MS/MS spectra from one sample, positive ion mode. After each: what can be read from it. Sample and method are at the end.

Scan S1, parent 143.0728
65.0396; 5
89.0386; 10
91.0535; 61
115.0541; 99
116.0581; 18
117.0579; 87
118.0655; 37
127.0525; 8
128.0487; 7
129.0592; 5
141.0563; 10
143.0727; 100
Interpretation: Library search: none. Formula: undetermined. Fragments with one fitting formula: 115.0541 C9H7+, 89.0386 C7H5+. Elutes at 1.0 min.

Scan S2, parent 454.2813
210.1457; 2
262.2202; 4
272.1992; 3
290.2124; 52 = C18H28NO2+
291.2144; 10
308.2249; 12
436.2706; 8 = C24H38NO6+ loss of H2O
437.2714; 3
454.2811; 100 = C24H40NO7+ precursor
Interpretation: Likely formula C24H39NO7 ([M+H]+, ion C24H40NO7+). Elutes at 4.5 min.

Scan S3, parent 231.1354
77.0400; 3
79.0544; 4 = C6H7+
85.0490; 2
103.0555; 3
105.0697; 100
106.0736; 13
107.0601; 2
127.0726; 9
139.0733; 10
231.1346; 6 = C11H15N6+ precursor
Interpretation: Tentatively 2-N-[(2-methylphenyl)methyl]-1,3,5-triazine-2,4,6-triamine, Cc1ccccc1CNc1nc(N)nc(N)n1 (C11H14N6, [M+H]+). Likely class: Benzene and substituted derivatives. Elutes at 3.6 min.
Ranked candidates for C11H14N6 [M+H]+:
2-N-[(2-methylphenyl)methyl]-1,3,5-triazine-2,4,6-triamine, Cc1ccccc1CNc1nc(N)nc(N)n1, p=50%
2-N-[(4-methylphenyl)methyl]-1,3,5-triazine-2,4,6-triamine, Cc1ccc(CNc2nc(N)nc(N)n2)cc1, p=4%
none of these, p=46%

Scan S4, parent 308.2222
122.0613; 6
123.0602; 5
136.0746; 6 = C8H10NO+
137.0851; 5
150.0881; 5
178.1194; 5
179.1302; 22 = C11H17NO+•
190.1237; 4
192.1361; 12
218.8663; 5
262.2165; 13 = C17H28NO+ loss of CH2O2
290.2124; 92 = C18H28NO2+ loss of H2O
291.2173; 19
308.2225; 100 = C18H30NO3+ precursor
Interpretation: Likely formula C18H29NO3 ([M+H]+, ion C18H30NO3+). A better scan would help confirm this. Elutes at 4.7 min.
Ranked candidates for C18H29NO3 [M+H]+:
1-hydroxy-12-(5-hydroxy-6-methylpyridin-2-yl)dodecan-6-one, Cc1nc(CCCCCCC(=O)CCCCCO)ccc1O, p=5%
12-(4-hydroxyanilino)dodecanoic acid, O=C(O)CCCCCCCCCCCNc1ccc(O)cc1, p=3%
O=C(O)CC1(CN2CC3(CCCCC3)CC2=O)CCCCC1, p=3%
none of these, p=89%

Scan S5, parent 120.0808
65.0381; 4
77.0389; 57 = C6H5+ loss of C2H5N
81.0369; 3
91.0533; 37 = C7H7+ loss of CH3N
92.0574; 5
93.0726; 11
95.0499; 14
102.0516; 5
103.0543; 100 = C8H7+ loss of NH3
104.0584; 9
105.0439; 17
118.0642; 7
120.0814; 14 = C8H10N+ precursor
Interpretation: Ion formula C8H10N+; adduct and structure open. A better scan would help confirm this. Elutes at 0.5 min.

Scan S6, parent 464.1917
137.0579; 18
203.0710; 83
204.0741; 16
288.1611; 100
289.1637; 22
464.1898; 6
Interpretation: Ion formula C23H30NO9+; adduct and structure open. A better scan would help confirm this. Elutes at 4.5 min.

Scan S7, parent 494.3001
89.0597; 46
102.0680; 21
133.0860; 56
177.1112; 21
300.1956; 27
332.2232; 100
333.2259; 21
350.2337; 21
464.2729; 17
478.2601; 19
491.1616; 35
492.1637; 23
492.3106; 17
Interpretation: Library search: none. Formula: undetermined. Fragments with one fitting formula: 133.0860 C6H13O3+, 89.0597 C4H9O2+. Commonly read as 133.0860 (polyethylene glycol unit), 89.0597 (polyethylene glycol unit), though other structures fit. Elutes at 4.4 min.

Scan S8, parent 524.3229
360.2512; 32
378.2616; 7
506.3104; 8 = C28H44NO7+ loss of H2O
521.3240; 5
522.3102; 13
524.3195; 100 = C28H46NO8+ precursor
Interpretation: Likely formula C28H45NO8 ([M+H]+, ion C28H46NO8+). Elutes at 4.9 min.

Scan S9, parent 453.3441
100.1122; 30 = C6H14N+
182.1535; 21 = C11H20NO+
209.1655; 35 = C12H21N2O+
210.1498; 56
211.1528; 9
226.1915; 15 = C12H24N3O+
227.1779; 5
228.1594; 7 = C12H22NO3+
326.2813; 16
336.2301; 17
337.2308; 4
435.3331; 33 = C24H43N4O3+ loss of H2O
436.3363; 13
453.3442; 100 = C24H45N4O4+ precursor
Interpretation: Ion formula C24H45N4O4+; adduct and structure open. Elutes at 3.9 min.

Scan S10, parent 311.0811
92.0497; 19 = C6H6N+ (*c1ccc(N)cc1)
108.0444; 37 = C6H6NO+
127.0500; 4
141.0532; 4
154.0609; 10 = C6H8N3O2+ (*Nc1cc(OC)nc(OC)n1)
155.0687; 7
156.0113; 39 = C6H6NO2S+ (*S(=O)(=O)c1ccc(N)cc1)
156.0767; 100 = C6H10N3O2+ (*Nc1cc(OC)nc(OC)n1)
157.0796; 7
173.0582; 9
218.0230; 10 = C6H8N3O4S+ (*S(=O)(=O)Nc1cc(OC)nc(OC)n1)
230.0801; 5
245.1034; 12 = C12H13N4O2+ loss of H2O2S
311.0808; 17 = C12H15N4O4S+ precursor
Interpretation: Likely Sulfadimethoxine, COc1cc(NS(=O)(=O)c2ccc(N)cc2)nc(OC)n1 (C12H14N4O4S, [M+H]+). Elutes at 4.4 min.
Ranked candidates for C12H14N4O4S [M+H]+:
Sulfadimethoxine, COc1cc(NS(=O)(=O)c2ccc(N)cc2)nc(OC)n1, p=79%
sulphamoprine, COc1cc(OC)nc(NS(=O)(=O)c2ccc(N)cc2)n1, p=9%
Sulfadoxine, COc1ncnc(NS(=O)(=O)c2ccc(N)cc2)c1OC, p=5%
none of these, p=7%

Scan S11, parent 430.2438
81.0699; 5 = C6H9+
84.0796; 3
99.0438; 10 = C5H7O2+
102.0885; 4
115.0390; 12 = C5H7O3+ (*C(=O)CCC(=O)OC)
123.1160; 14 = C9H15+
159.0645; 36 = C7H11O4+ (*CCOC(=O)CCC(=O)OC)
176.0919; 3
216.1228; 100 = C10H18NO4+
217.1295; 12
242.1386; 10 = C12H20NO4+
430.2397; 5 = C21H36NO8+ precursor
Interpretation: Likely COC(=O)CCC(=O)OCCN1C(C)(C)CC(OC(=O)CCC(=O)OC)CC1(C)C (C21H35NO8, [M+H]+). Likely class: Carboxylic acids and derivatives. Elutes at 3.9 min.
Ranked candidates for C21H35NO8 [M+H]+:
COC(=O)CCC(=O)OCCN1C(C)(C)CC(OC(=O)CCC(=O)OC)CC1(C)C, p=78%
none of these, p=22%

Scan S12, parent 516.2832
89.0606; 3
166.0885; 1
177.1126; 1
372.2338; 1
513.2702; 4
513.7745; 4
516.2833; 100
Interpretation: Ion formula probably C22H46NO10S+. A better scan would help confirm this. Elutes at 4.4 min.

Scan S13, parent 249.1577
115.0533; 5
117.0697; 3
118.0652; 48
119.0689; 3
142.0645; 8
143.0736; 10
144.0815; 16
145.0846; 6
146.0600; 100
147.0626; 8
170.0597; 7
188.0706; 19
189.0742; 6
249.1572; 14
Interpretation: Ion formula probably C12H22N2NaO2+. Another ion of the same compound would help confirm this. Much of the strong signal is not assigned to this ion. Elutes at 1.5 min.

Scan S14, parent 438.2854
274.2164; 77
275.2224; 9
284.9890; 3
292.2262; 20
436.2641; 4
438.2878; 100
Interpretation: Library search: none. Candidate ion formulas, none certain: C24H40NO6+ (81% of fragment height). If C24H40NO6+: fragments: 292.2262 C18H30NO2+, 274.2164 C18H28NO+. Precursor loses C6H10O4 to 292.2262. Elutes at 4.7 min.

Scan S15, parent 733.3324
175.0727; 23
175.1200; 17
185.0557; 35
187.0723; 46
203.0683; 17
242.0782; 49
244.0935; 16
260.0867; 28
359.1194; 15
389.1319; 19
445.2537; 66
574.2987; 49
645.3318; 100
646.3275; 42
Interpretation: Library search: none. Formula: undetermined. Elutes at 3.7 min.

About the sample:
Source: Homo sapiens
Acquired on: maXis
Preparation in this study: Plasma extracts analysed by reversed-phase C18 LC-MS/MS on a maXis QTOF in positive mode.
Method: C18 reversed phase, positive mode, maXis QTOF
Material: blood plasma
Study: ONR - Human-Plasma - QTOF
Tags: human, plasma
Repository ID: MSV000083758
